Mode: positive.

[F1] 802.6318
50-100%: 184.073 [C5H15NO4P+]
4-15%: 747.486,623.501 [C34H72O7P+],264.269 [C18H34N+],186.081,185.076,146.983
0-4%: 800.612,748.507,747.414,624.495,622.619,601.522,592.517,539.520,522.329,491.282,491.244,453.328,313.274,284.299,236.236,221.204,198.091,194.050,183.970,181.022,165.125,148.984,141.071,137.133,126.002,125.001,98.989,89.064,86.097
ID: Probably PC 37:1, C45H88NO8P, as [M+H]+. This scan alone may not settle the call. Estimated probability 0.84. Eluted at 6.4 min.

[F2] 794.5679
50-100%: 184.074 [C5H15NO4P+]
15-50%: 146.982
4-15%: 794.563 [C45H81NO8P+ precursor],737.503,735.496 [C42H72O8P+],613.508,612.502,611.497,591.525,589.518 [C38H69O4+],186.078,185.076,164.994 [C4H6O5P+]
0-4%: 783.578,748.505,747.484,738.544,738.505,737.580,736.497,625.504,624.494,623.503,608.538,603.523,601.532,599.515,590.519,479.235,467.241,339.291,279.273,164.977,164.007,141.064,95.083
ID: Likely formula C45H80NO8P ([M+H]+, ion C45H81NO8P+). Class: Glycerophospholipids. This scan alone may not settle the call. Estimated probability 0.87. Eluted at 6.6 min.

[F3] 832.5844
50-100%: 649.516,184.073,146.983 [C4H4O4P+]
15-50%: 832.585 [C46H84NNaO8P+ precursor],774.517,773.511 [C43H75NaO8P+],650.519,627.539 [C44H69NO+•],282.278 [C18H36NO+]
4-15%: 775.527,654.626,653.621,652.626 [C41H82NO4+],651.518,634.605,628.538 [C35H76NNaO4P+],599.498 [C37H68NaO4+],504.341 [C24H52NNaO6P+],489.238 [C25H39NaO6P+],370.363,342.313 [C22H41NNa+],341.307,318.299 [C18H40NO3+],300.289 [C18H38NO2+],283.280,265.253 [C18H33O+],264.272,247.242 [C18H31+],204.186,203.181,189.166,185.072,183.084,164.992 [C2H7NaO5P+],125.001 [C2H6O4P+],86.098
ID: Best ion formula, uncertain: C46H84NNaO8P+. Class: Glycerophospholipids. Estimated probability 0.61. Eluted at 6.7 min.

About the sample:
Species: Mus musculus
Mass spectrometer: impact
Sample: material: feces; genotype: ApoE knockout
Data set: ApoE-Knockout Mice Hypoxia Antibiotics
MassIVE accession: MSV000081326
